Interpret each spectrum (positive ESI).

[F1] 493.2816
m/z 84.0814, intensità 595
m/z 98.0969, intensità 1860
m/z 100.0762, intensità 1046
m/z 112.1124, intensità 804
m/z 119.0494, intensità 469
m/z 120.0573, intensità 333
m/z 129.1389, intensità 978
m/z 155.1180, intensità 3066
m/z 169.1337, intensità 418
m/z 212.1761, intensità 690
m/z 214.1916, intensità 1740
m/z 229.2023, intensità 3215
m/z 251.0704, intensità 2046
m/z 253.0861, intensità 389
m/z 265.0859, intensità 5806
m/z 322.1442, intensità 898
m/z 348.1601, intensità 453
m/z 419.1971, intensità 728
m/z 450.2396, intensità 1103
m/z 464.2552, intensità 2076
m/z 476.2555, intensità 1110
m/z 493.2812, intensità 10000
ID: Tentatively O=C1C2c3cc(ccc3OC2c2ccc(O)cc2)C2CC(O)=NCCCN1CCCCNCCCN2 or a related isomer (C28H36N4O4, [M+H]+). Likely class: 2-arylbenzofuran flavonoids. (p = 0.52). It comes off at 587 s.
Chance of each structure for C28H36N4O4 [M+H]+: O=C1C2c3cc(ccc3OC2c2ccc(O)cc2)C2CC(O)=NCCCN1CCCCNCCCN2 (35%); O=C1CC2NCCCNCCCCN(CCCN1)C(=O)C=Cc1ccc(O)c(c1)Oc1ccc2cc1 (12%); O=C1CC2NCCCNCCCCN(CCCN1)C(=O)C1c3c(cccc32)OC1c1ccc(O)cc1 (11%); O=C1CC2NCCCCNCCCN(CCCN1)C(=O)C1c3cc2ccc3OC1c1ccc(O)cc1 (6%); other (36%)
Annotated peaks: m/z 84.0814 C5H10N+; m/z 98.0969 C6H12N+; m/z 100.0762 C5H10NO+; m/z 112.1124 C7H14N+; m/z 119.0494 C8H7O+; m/z 129.1389 C7H17N2+; m/z 155.1180 C8H15N2O+; m/z 169.1337 C9H17N2O+; m/z 212.1761 C11H22N3O+; m/z 214.1916 C11H24N3O+; m/z 229.2023 C11H25N4O+; m/z 348.1601 C22H22NO3+; m/z 419.1971 C25H27N2O4+; m/z 450.2396 C26H32N3O4+; m/z 464.2552 C27H34N3O4+; m/z 476.2555 C28H34N3O4+; m/z 493.2812 precursor

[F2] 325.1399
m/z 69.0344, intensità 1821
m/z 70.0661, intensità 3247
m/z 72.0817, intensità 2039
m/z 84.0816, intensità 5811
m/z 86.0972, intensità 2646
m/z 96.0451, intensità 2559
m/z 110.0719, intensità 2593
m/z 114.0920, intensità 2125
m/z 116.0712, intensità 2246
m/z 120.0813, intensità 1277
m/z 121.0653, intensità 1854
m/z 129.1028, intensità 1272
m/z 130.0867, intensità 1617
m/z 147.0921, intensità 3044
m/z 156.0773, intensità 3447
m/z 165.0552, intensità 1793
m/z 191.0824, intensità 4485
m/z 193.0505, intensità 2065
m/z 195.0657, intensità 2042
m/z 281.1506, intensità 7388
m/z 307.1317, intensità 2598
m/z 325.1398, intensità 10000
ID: Ion formula probably C15H21N2O6+. (p = 0.56). It comes off at 587 s.
Chance of each structure for C15H20N2O6 [M+H]+: CC(C)CC(N=CC=C1C=C(C(=O)O)NC(C(=O)O)C1)C(=O)O (5%); O=C(O)CCCCCNC=CC1=CC(C(=O)O)=NC(C(=O)O)C1 (in silico) (5%); CCC(C)C(N=CC=C1C=C(C(=O)O)NC(C(=O)O)C1)C(=O)O (3%); other (87%)
Annotated peaks: m/z 69.0344 C4H5O+; m/z 70.0661 C4H8N+; m/z 72.0817 C4H10N+; m/z 84.0816 C5H10N+; m/z 86.0972 C5H12N+; m/z 96.0451 C5H6NO+; m/z 114.0920 C6H12NO+; m/z 116.0712 C5H10NO2+; m/z 120.0813 C8H10N+; m/z 121.0653 C8H9O+; m/z 129.1028 C6H13N2O+; m/z 130.0867 C6H12NO2+; m/z 147.0921 C9H11N2+; m/z 165.0552 C9H9O3+; m/z 191.0824 C10H11N2O2+; m/z 193.0505 C10H9O4+; m/z 195.0657 C10H11O4+; m/z 281.1506 C14H21N2O4+; m/z 307.1317 C15H19N2O5+; m/z 325.1398 precursor

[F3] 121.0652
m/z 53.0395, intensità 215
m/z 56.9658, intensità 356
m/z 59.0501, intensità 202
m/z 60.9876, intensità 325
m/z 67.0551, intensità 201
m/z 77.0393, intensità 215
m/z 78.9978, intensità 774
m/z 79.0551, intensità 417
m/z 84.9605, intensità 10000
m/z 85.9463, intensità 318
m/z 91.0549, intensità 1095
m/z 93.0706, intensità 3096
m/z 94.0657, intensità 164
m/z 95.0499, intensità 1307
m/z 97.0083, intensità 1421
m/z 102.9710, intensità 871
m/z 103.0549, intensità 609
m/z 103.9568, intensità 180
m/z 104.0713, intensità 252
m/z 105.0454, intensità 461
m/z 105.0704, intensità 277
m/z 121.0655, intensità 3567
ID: Composition C8H9O+; not identified further. May be an in-source fragment. Some main peaks are unassigned, so the spectrum may be mixed. It comes off at 587 s.

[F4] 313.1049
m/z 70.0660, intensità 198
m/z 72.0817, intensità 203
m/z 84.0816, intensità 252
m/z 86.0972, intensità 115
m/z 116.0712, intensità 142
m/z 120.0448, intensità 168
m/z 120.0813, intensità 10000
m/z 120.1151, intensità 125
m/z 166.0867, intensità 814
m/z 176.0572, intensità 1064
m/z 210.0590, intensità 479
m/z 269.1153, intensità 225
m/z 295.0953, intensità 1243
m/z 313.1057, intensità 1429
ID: [M+H]+ of C14H12N6O3, probably Pteroic acid, Nc1nc(O)c2nc(CNc3ccc(C(=O)O)cc3)cnc2n1. Likely class: Pteridines and derivatives. (p = 0.88). It comes off at 588 s.
Chance of each structure for C14H12N6O3 [M+H]+: Pteroic acid, Nc1nc(O)c2nc(CNc3ccc(C(=O)O)cc3)cnc2n1 (88%); other (12%)
Annotated peaks: m/z 120.0813 C8H10N+; m/z 176.0572 C7H6N5O+ (piece *Cc1cnc2nc(N)nc(O)c2n1); m/z 295.0953 C14H11N6O2+; m/z 313.1057 precursor

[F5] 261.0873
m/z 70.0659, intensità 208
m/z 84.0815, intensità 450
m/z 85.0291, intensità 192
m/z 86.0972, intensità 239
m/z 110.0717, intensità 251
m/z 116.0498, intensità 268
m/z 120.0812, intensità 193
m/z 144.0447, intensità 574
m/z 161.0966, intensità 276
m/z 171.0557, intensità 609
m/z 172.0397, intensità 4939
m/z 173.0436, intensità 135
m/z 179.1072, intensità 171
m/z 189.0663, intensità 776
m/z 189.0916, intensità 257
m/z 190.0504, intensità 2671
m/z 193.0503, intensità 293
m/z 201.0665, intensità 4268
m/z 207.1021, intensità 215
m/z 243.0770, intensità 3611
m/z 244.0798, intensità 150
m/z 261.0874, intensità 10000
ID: [M+H]+ of C13H12N2O4; best candidate, uncertain: 3-[(2-oxo-1H-quinoline-4-carbonyl)amino]propanoic acid, O=C(O)CCNC(=O)c1cc(=O)[nH]c2ccccc12. Likely class: Quinolines and derivatives. (p = 0.56). It comes off at 589 s.
Chance of each structure for C13H12N2O4 [M+H]+: 3-[(2-oxo-1H-quinoline-4-carbonyl)amino]propanoic acid, O=C(O)CCNC(=O)c1cc(=O)[nH]c2ccccc12 (56%); other (44%)
Annotated peaks: m/z 70.0659 C4H8N+; m/z 116.0498 C8H6N+; m/z 144.0447 C9H6NO+; m/z 161.0966 C11H13O+; m/z 171.0557 C10H7N2O+; m/z 172.0397 C10H6NO2+; m/z 189.0663 C10H9N2O2+; m/z 189.0916 C12H13O2+; m/z 190.0504 C10H8NO3+; m/z 193.0503 C10H9O4+; m/z 201.0665 C11H9N2O2+; m/z 243.0770 C13H11N2O3+; m/z 261.0874 precursor

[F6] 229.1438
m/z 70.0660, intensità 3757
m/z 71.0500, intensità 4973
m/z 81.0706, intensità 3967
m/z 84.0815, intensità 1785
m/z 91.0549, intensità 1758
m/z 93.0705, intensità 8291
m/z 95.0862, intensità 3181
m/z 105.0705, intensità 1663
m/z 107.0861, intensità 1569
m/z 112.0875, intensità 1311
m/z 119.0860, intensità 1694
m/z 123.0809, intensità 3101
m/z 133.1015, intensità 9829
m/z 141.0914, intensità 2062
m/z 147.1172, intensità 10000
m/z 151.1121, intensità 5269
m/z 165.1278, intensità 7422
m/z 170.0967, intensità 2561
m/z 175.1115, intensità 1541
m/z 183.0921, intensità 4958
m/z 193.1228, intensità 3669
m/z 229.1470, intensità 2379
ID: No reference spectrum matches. No confident formula. Neutral losses: 2 H2O to 193.1228, 3 H2O to 175.1115, CH2O2 + H2O to 165.1278. Fragments with one fitting formula: 170.0967 C12H12N+, 112.0875 C5H10N3+, 107.0861 C8H11+, 95.0862 C7H11+, 93.0705 C7H9+, 84.0815 C5H10N+, 81.0706 C6H9+, 71.0500 C4H7O+, 70.0660 C4H8N+. It comes off at 589 s.

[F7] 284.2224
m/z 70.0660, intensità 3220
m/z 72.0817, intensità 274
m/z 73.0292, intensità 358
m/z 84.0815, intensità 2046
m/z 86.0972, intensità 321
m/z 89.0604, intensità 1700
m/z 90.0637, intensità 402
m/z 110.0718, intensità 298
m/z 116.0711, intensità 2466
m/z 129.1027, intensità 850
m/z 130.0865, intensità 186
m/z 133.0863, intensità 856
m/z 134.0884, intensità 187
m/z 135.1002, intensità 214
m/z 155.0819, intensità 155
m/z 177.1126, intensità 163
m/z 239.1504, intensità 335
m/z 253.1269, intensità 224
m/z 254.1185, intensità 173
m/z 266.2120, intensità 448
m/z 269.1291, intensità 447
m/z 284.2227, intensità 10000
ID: Ion formula probably C16H30NO3+. (p = 0.83). It comes off at 589 s.
Annotated peaks: m/z 70.0660 C4H8N+; m/z 72.0817 C4H10N+; m/z 73.0292 C3H5O2+; m/z 84.0815 C5H10N+; m/z 86.0972 C5H12N+; m/z 116.0711 C5H10NO2+; m/z 130.0865 C6H12NO2+; m/z 266.2120 C16H28NO2+; m/z 284.2227 precursor

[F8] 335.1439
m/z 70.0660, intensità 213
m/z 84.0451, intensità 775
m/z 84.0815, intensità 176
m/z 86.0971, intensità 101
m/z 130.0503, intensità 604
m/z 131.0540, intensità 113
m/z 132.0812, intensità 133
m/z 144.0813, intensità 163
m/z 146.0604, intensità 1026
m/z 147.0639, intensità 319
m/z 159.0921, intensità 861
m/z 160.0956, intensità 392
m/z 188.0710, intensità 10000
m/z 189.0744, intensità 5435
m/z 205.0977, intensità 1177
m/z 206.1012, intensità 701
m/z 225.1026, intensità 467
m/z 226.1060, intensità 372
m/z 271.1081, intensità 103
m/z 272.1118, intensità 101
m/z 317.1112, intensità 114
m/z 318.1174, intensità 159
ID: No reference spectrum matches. Formula candidates: C17H23N2O3S+ 0.28. Fragments with one fitting formula: 159.0921 C10H11N2+, 130.0503 C5H8NO3+, 84.0451 C4H6NO+. It comes off at 590 s.

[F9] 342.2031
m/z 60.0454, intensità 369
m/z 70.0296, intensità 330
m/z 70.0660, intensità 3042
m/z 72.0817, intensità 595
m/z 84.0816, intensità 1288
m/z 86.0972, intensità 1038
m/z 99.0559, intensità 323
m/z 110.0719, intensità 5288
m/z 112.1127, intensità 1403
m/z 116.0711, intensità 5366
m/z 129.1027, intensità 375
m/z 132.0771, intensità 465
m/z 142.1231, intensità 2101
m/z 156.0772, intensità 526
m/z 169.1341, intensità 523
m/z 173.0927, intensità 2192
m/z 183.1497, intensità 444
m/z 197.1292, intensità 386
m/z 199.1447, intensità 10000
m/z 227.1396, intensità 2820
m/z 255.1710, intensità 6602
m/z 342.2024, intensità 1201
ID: Likely formula C16H27N3O5 ([M+H]+, ion C16H28N3O5+). A better scan would help confirm this. (p = 0.92). It comes off at 590 s.
Annotated peaks: m/z 70.0660 C4H8N+; m/z 72.0817 C4H10N+; m/z 84.0816 C5H10N+; m/z 86.0972 C5H12N+; m/z 110.0719 C5H8N3+; m/z 112.1127 C7H14N+; m/z 116.0711 C5H10NO2+; m/z 132.0771 C4H10N3O2+; m/z 142.1231 C8H16NO+; m/z 156.0772 C6H10N3O2+; m/z 169.1341 C9H17N2O+; m/z 173.0927 C7H13N2O3+; m/z 183.1497 C10H19N2O+; m/z 199.1447 C10H19N2O2+; m/z 227.1396 C11H19N2O3+; m/z 255.1710 C13H23N2O3+; m/z 342.2024 precursor

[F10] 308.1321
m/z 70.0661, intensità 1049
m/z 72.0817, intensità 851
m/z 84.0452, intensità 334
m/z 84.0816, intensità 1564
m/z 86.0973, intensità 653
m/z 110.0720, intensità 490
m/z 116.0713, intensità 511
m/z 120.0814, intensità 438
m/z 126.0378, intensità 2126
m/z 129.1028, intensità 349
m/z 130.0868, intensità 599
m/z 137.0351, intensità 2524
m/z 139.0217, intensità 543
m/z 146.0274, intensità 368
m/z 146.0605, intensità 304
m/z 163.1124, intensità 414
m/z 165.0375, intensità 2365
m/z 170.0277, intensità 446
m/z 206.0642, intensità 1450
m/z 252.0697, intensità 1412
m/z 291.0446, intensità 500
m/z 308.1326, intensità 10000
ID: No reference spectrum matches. No confident formula. Neutral losses: C4H8 to 252.0697. Fragments with one fitting formula: 120.0814 C8H10N+, 116.0713 C5H10NO2+, 86.0973 C5H12N+, 84.0816 C5H10N+, 84.0452 C4H6NO+, 72.0817 C4H10N+, 70.0661 C4H8N+. It comes off at 590 s.

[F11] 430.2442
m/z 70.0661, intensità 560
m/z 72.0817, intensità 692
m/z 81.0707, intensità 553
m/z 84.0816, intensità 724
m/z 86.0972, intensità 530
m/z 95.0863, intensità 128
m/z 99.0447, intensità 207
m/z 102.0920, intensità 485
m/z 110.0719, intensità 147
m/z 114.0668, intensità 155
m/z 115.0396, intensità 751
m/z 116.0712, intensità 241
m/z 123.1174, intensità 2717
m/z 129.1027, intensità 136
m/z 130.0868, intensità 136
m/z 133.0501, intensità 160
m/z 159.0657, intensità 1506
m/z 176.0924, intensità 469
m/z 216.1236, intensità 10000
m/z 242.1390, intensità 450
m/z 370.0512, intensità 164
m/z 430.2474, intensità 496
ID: [M+H]+ of C21H35NO8, probably COC(=O)CCC(=O)OCCN1C(C)(C)CC(OC(=O)CCC(=O)OC)CC1(C)C. Likely class: Carboxylic acids and derivatives. (p = 0.77). It comes off at 591 s.
Chance of each structure for C21H35NO8 [M+H]+: COC(=O)CCC(=O)OCCN1C(C)(C)CC(OC(=O)CCC(=O)OC)CC1(C)C (77%); other (23%)
Annotated peaks: m/z 70.0661 C4H8N+; m/z 72.0817 C4H10N+; m/z 81.0707 C6H9+; m/z 84.0816 C5H10N+ tetrahydropyridinium (piperidine type); m/z 86.0972 C5H12N+; m/z 102.0920 C5H12NO+; m/z 115.0396 C5H7O3+ (piece *C(=O)CCC(=O)OC); m/z 123.1174 C9H15+; m/z 159.0657 C7H11O4+ (piece *CCOC(=O)CCC(=O)OC); m/z 176.0924 C7H14NO4+; m/z 216.1236 C10H18NO4+; m/z 242.1390 C12H20NO4+; m/z 430.2474 precursor

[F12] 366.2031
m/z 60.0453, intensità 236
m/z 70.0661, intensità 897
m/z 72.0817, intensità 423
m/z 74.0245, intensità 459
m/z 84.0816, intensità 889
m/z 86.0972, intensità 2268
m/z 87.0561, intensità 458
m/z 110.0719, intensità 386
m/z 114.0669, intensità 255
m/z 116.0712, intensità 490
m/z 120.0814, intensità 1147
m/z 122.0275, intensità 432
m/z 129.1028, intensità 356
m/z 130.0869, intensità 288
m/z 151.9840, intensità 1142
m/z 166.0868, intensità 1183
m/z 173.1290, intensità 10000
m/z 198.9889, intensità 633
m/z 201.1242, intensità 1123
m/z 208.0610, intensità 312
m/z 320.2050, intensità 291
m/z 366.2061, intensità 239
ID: Tentatively Ser-Leu-Phe, CC(C)CC(NC(=O)C(N)CO)C(=O)NC(Cc1ccccc1)C(=O)O or a related isomer (C18H27N3O5, [M+H]+). Likely class: Polypeptides. (p = 0.52). It comes off at 592 s.
Chance of each structure for C18H27N3O5 [M+H]+: Ser-Leu-Phe, CC(C)CC(NC(=O)C(N)CO)C(=O)NC(Cc1ccccc1)C(=O)O (13%); Ser-Ile-Phe, CCC(C)C(NC(=O)C(N)CO)C(=O)NC(Cc1ccccc1)C(=O)O (7%); other (80%)
Annotated peaks: m/z 70.0661 C4H8N+; m/z 72.0817 C4H10N+; m/z 74.0245 C2H4NO2+; m/z 84.0816 C5H10N+; m/z 86.0972 C5H12N+; m/z 87.0561 C3H7N2O+; m/z 116.0712 C5H10NO2+; m/z 120.0814 C8H10N+; m/z 166.0868 C9H12NO2+; m/z 173.1290 C8H17N2O2+; m/z 201.1242 C9H17N2O3+; m/z 366.2061 precursor

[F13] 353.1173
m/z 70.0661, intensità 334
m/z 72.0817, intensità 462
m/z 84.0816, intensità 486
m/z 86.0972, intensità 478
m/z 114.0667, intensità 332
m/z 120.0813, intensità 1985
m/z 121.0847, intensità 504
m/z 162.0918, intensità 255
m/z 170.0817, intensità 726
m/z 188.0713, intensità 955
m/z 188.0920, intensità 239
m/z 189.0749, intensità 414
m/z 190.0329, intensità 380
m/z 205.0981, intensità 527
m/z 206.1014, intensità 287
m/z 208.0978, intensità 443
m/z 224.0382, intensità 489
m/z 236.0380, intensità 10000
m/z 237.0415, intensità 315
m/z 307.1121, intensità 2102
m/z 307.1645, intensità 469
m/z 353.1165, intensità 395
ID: Ion formula probably C16H21N2O5S+. (p = 0.64). It comes off at 592 s.
Chance of each structure for C16H20N2O5S [M+H]+: Benzylpenicilloic acid, CC1(C)SC(C(NC(=O)Cc2ccccc2)C(=O)O)NC1C(=O)O (17%); other (83%)
Annotated peaks: m/z 72.0817 C4H10N+; m/z 84.0816 C5H10N+; m/z 86.0972 C5H12N+; m/z 120.0813 C8H10N+; m/z 170.0817 C8H12NO3+; m/z 188.0713 C11H10NO2+; m/z 205.0981 C11H13N2O2+; m/z 208.0978 C11H14NO3+; m/z 224.0382 C10H10NO3S+; m/z 236.0380 C11H10NO3S+; m/z 307.1121 C15H19N2O3S+; m/z 353.1165 precursor

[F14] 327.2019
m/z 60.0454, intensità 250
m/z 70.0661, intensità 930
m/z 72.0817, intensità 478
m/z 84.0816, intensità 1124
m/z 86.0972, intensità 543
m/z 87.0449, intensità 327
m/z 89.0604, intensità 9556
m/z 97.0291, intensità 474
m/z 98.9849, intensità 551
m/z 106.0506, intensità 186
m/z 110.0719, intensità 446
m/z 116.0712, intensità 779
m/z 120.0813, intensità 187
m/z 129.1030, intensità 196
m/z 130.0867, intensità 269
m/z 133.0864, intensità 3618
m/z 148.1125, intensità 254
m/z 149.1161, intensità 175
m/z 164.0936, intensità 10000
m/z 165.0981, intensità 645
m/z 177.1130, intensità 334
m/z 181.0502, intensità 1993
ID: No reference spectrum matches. No confident formula. Fragments with one fitting formula: 116.0712 C5H10NO2+, 89.0604 C4H9O2+, 86.0972 C5H12N+, 84.0816 C5H10N+, 70.0661 C4H8N+. It comes off at 592 s.

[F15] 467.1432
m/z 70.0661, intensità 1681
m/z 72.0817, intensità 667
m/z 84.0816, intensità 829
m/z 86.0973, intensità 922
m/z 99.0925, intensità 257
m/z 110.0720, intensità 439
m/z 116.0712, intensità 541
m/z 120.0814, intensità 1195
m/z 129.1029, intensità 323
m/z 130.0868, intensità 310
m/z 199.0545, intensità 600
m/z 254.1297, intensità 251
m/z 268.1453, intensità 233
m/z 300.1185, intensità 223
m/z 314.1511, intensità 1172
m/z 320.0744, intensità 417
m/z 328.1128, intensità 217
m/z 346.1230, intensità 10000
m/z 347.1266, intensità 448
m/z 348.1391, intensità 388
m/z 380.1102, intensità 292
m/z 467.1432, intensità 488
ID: Ion formula probably C20H27N4O5S2+. (p = 0.60). It comes off at 593 s.
Annotated peaks: m/z 70.0661 C4H8N+; m/z 72.0817 C4H10N+; m/z 84.0816 C5H10N+; m/z 86.0973 C5H12N+; m/z 110.0720 C5H8N3+; m/z 116.0712 C5H10NO2+; m/z 120.0814 C8H10N+; m/z 314.1511 C17H20N3O3+; m/z 346.1230 C17H20N3O3S+; m/z 467.1432 precursor

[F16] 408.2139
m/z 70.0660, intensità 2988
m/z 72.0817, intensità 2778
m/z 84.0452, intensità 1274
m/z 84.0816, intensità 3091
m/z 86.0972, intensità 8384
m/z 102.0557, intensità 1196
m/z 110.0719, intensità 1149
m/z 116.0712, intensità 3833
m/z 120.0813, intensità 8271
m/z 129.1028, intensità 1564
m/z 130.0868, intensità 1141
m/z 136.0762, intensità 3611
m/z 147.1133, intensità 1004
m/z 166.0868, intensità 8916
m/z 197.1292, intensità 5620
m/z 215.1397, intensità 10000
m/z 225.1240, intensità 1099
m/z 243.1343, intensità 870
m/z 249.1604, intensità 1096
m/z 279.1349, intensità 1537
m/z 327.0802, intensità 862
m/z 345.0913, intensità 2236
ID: Tentatively Glu-Ile-Phe, CCC(C)C(NC(=O)C(N)CCC(=O)O)C(=O)NC(Cc1ccccc1)C(=O)O or a related isomer (C20H29N3O6, [M+H]+). Likely class: Polypeptides. (p = 0.52). It comes off at 593 s.
Chance of each structure for C20H29N3O6 [M+H]+: Glu-Leu-Phe, CC(C)CC(NC(=O)C(N)CCC(=O)O)C(=O)NC(Cc1ccccc1)C(=O)O (30%); Glu-Ile-Phe, CCC(C)C(NC(=O)C(N)CCC(=O)O)C(=O)NC(Cc1ccccc1)C(=O)O (28%); other (42%)
Annotated peaks: m/z 70.0660 C4H8N+; m/z 72.0817 C4H10N+; m/z 84.0452 C4H6NO+; m/z 84.0816 C5H10N+; m/z 86.0972 C5H12N+; m/z 102.0557 C4H8NO2+; m/z 110.0719 C5H8N3+; m/z 116.0712 C5H10NO2+; m/z 120.0813 C8H10N+; m/z 129.1028 C6H13N2O+; m/z 130.0868 C6H12NO2+; m/z 136.0762 C8H10NO+; m/z 147.1133 C6H15N2O2+; m/z 166.0868 C9H12NO2+; m/z 197.1292 C10H17N2O2+; m/z 215.1397 C10H19N2O3+; m/z 225.1240 C11H17N2O3+; m/z 243.1343 C11H19N2O4+; m/z 249.1604 C14H21N2O2+; m/z 279.1349 C14H19N2O4+

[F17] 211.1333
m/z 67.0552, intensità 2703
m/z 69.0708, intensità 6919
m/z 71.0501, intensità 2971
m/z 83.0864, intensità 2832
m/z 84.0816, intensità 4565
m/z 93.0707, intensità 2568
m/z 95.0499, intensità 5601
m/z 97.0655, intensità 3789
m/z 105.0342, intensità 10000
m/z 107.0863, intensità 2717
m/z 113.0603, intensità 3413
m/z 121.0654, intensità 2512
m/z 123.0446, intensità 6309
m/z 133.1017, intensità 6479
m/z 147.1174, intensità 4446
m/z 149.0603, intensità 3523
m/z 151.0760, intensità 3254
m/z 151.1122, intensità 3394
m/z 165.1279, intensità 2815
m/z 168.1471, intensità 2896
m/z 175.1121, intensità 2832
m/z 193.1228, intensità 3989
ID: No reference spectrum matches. No confident formula. Neutral losses: H2O to 193.1228, 2 H2O to 175.1121, C2H4O2 to 151.1122, CH2O2 + H2O to 147.1174. Fragments with one fitting formula: 147.1174 C11H15+, 133.1017 C10H13+, 123.0446 C7H7O2+, 121.0654 C8H9O+, 113.0603 C6H9O2+, 107.0863 C8H11+, 97.0655 C6H9O+, 95.0499 C6H7O+, 93.0707 C7H9+, 83.0864 C6H11+, 71.0501 C4H7O+, 69.0708 C5H9+, 67.0552 C5H7+. It comes off at 595 s.

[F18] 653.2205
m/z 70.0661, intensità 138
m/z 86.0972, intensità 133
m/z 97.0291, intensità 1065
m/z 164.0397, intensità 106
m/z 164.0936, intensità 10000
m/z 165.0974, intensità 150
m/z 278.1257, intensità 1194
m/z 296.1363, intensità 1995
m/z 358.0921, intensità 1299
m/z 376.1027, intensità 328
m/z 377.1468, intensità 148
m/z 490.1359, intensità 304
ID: Tentatively CN(C)c1ncnc2c1ncn2C1OC(COP(=O)(O)OCC2OC(n3cnc4c(N(C)C)ncnc43)C(O)C2O)C(O)C1O or a related isomer (C24H33N10O10P, [M+H]+). Likely class: Purine nucleotides. (p = 0.51). It comes off at 595 s.
Chance of each structure for C24H33N10O10P [M+H]+: CN(C)c1ncnc2c1ncn2C1OC(COP(=O)(O)OCC2OC(n3cnc4c(N(C)C)ncnc43)C(O)C2O)C(O)C1O (35%); CN(C)c1ncnc2c1ncn2C1OC(COP(=O)(O)OC2C(CO)OC(n3cnc4c(N(C)C)ncnc43)C2O)C(O)C1O (in silico) (5%); CN(C)c1ncnc2c1ncn2C1OC(COP(=O)(O)OC2C(O)C(CO)OC2n2cnc3c(N(C)C)ncnc32)C(O)C1O (in silico) (5%); other (55%)
Annotated peaks: m/z 97.0291 C5H5O2+

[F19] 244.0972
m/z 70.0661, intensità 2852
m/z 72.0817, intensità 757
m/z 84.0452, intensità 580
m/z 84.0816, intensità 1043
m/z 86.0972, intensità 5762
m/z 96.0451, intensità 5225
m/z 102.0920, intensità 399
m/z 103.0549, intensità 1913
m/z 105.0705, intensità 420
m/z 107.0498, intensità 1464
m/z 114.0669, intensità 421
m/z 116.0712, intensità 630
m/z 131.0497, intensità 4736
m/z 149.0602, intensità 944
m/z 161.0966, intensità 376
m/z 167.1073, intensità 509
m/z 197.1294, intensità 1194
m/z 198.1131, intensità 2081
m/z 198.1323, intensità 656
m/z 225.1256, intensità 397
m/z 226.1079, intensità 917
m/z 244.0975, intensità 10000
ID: Ion formula probably C14H14NO3+. May be an in-source fragment. (p = 0.67). It comes off at 595 s.
Annotated peaks: m/z 70.0661 C4H8N+; m/z 84.0452 C4H6NO+; m/z 96.0451 C5H6NO+; m/z 103.0549 C8H7+; m/z 105.0705 C8H9+; m/z 107.0498 C7H7O+; m/z 131.0497 C9H7O+; m/z 149.0602 C9H9O2+; m/z 161.0966 C11H13O+; m/z 244.0975 precursor

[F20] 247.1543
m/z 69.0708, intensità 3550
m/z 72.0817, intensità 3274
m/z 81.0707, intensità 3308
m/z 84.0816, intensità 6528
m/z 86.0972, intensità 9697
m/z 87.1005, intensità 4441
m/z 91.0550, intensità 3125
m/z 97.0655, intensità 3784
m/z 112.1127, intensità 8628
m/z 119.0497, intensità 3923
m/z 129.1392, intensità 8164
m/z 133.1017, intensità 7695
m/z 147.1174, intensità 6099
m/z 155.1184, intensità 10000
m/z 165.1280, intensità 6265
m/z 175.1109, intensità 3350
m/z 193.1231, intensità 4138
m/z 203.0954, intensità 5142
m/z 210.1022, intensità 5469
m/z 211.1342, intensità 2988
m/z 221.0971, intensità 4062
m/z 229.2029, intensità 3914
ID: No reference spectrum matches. No confident formula. Neutral losses: 2 H2O to 211.1342, 3 H2O to 193.1231. Fragments with one fitting formula: 129.1392 C7H17N2+, 112.1127 C7H14N+, 97.0655 C6H9O+, 91.0550 C7H7+, 86.0972 C5H12N+, 84.0816 C5H10N+, 81.0707 C6H9+, 72.0817 C4H10N+, 69.0708 C5H9+. It comes off at 595 s.

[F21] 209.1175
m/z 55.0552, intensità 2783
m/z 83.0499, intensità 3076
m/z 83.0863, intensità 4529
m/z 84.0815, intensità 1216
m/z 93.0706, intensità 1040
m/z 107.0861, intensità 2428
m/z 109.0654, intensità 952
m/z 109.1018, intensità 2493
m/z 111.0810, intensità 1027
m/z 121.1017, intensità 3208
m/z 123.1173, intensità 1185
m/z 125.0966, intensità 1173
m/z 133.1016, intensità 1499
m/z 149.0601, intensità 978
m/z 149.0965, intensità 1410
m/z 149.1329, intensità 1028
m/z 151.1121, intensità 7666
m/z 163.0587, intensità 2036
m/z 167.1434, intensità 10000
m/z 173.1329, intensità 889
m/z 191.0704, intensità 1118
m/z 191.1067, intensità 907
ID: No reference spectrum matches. No confident formula. Neutral losses: C2H4O2 to 149.0965, C3H2O3 to 123.1173. Fragments with one fitting formula: 149.1329 C11H17+, 133.1016 C10H13+, 123.1173 C9H15+, 121.1017 C9H13+, 111.0810 C7H11O+, 109.1018 C8H13+, 109.0654 C7H9O+, 107.0861 C8H11+, 93.0706 C7H9+, 84.0815 C5H10N+, 83.0863 C6H11+, 83.0499 C5H7O+, 55.0552 C4H7+. It comes off at 596 s.

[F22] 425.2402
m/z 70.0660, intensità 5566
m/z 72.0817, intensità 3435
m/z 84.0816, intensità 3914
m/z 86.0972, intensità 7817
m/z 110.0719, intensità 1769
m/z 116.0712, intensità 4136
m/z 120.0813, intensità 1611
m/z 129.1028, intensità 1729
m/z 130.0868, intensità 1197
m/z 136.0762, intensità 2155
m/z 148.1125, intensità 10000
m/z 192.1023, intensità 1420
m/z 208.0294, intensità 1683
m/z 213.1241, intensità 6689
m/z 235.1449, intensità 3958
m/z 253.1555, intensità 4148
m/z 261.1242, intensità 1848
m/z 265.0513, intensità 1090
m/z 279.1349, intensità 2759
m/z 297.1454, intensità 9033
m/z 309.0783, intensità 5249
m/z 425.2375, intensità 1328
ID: Ion formula probably C20H33N4O6+. This ion alone may not settle the call. (p = 0.82). It comes off at 596 s.
Annotated peaks: m/z 70.0660 C4H8N+; m/z 72.0817 C4H10N+; m/z 84.0816 C5H10N+; m/z 86.0972 C5H12N+; m/z 110.0719 C5H8N3+; m/z 116.0712 C5H10NO2+; m/z 120.0813 C8H10N+; m/z 129.1028 C6H13N2O+; m/z 130.0868 C6H12NO2+; m/z 136.0762 C8H10NO+; m/z 148.1125 C10H14N+; m/z 192.1023 C11H14NO2+; m/z 213.1241 C10H17N2O3+; m/z 235.1449 C13H19N2O2+; m/z 253.1555 C13H21N2O3+; m/z 261.1242 C14H17N2O3+; m/z 279.1349 C14H19N2O4+; m/z 297.1454 C14H21N2O5+; m/z 425.2375 precursor

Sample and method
Source: Mus musculus
Mass spectrometer: Q-Exactive
Study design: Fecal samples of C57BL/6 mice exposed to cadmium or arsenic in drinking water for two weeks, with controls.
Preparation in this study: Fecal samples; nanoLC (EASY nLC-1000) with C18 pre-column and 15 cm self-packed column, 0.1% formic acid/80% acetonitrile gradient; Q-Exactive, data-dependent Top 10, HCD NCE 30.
Sample: medium: drinking water; material: feces; time: 2 weeks exposure; strain: C57BL/6; method: nanoLC Q-Exactive positive DDA
Study: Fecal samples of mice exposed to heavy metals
